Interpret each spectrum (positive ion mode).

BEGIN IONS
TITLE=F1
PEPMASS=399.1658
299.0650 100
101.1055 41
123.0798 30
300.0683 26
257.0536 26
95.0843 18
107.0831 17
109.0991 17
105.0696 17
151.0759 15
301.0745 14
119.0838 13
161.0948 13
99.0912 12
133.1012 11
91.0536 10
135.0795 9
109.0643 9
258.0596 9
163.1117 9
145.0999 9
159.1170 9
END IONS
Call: Small ions: 163.1117 C11H15O+, 145.0999 C11H13+, 133.1012 C10H13+, 105.0696 C8H9+, 99.0912 C5H11N2+, 95.0843 C7H11+, 91.0536 C7H7+. No confident formula. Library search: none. It comes off at 5.5 min.

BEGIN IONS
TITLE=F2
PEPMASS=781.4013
399.1650 100
151.0741 60 C9H11O2+
163.1106 46 C11H15O+
179.1055 44 C11H15O2+
191.1056 38 C12H15O2+
123.0790 28 C8H11O+
400.1680 25
749.3751 23 C40H53N4O10+ (CH4O lost)
231.1370 22 C15H19O2+
95.0479 18 C6H7O+
173.0951 18 C12H13O+
203.1417 17 C14H19O+
161.0949 15 C11H13O+
101.1061 14 C5H13N2+
209.1162 14 C12H17O3+
175.1108 12 C12H15O+
145.1000 12 C11H13+
249.1478 12 C15H21O3+
750.3780 12 C40H54N4O10+•
211.1316 10 C12H19O3+
107.0841 9 C8H11+
299.0655 9 C15H11N2O5+
END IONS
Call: [M+H]+ of C41H56N4O11, probably 25-O-Desacetyl rifabutin, COC1C=COC2(C)Oc3c(C)c(O)c4c(O)c(c(C=NN5CCN(C)CC5)c(O)c4c3C2=O)NC(=O)C(C)=CC=CC(C)C(O)C(C)C(O)C(C)C(O)C1C. (p = 0.74). It comes off at 5.1 min.
Chance of each structure for C41H56N4O11 [M+H]+: 25-O-Desacetyl rifabutin, COC1C=COC2(C)Oc3c(C)c(O)c4c(O)c(c(C=NN5CCN(C)CC5)c(O)c4c3C2=O)NC(=O)C(C)=CC=CC(C)C(O)C(C)C(O)C(C)C(O)C1C 0.74 | other 0.26

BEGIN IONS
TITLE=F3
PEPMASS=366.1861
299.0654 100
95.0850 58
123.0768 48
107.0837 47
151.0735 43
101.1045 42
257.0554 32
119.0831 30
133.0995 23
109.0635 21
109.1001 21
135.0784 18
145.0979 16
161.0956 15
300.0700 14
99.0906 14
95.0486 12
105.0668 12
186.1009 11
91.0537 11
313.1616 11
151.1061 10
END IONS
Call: Small ions: 151.1061 C5H15N2O3+, 109.1001 C8H13+, 99.0906 C5H11N2+, 95.0850 C7H11+, 91.0537 C7H7+. No confident formula. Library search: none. It comes off at 5.1 min.

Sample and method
Organism or sample type: Homo sapiens
Acquired on: maXis
Material: plasma
Project: S aureus infection biomarkers
Repository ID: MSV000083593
